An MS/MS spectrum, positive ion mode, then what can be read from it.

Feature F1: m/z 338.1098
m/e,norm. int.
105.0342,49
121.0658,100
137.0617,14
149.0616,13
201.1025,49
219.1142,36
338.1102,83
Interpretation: Tentatively Diethylene glycol dibenzoate, O=C(OCCOCCOC(=O)c1ccccc1)c1ccccc1 (C18H18O5, [M+Na]+). What was isolated is the M+1 isotope of that ion. (p = 0.52). Elutes at 155 s.

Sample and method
Species: Homo sapiens
Acquired on: maXis
Preparation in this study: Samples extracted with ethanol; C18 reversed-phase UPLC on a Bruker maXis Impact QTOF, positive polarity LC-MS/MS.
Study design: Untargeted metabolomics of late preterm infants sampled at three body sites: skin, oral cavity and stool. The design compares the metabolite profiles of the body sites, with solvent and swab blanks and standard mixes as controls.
Material: feces
Method: C18 RP-UPLC maXis Impact positive mode
Clinical group: healthy late preterm infant
Tags: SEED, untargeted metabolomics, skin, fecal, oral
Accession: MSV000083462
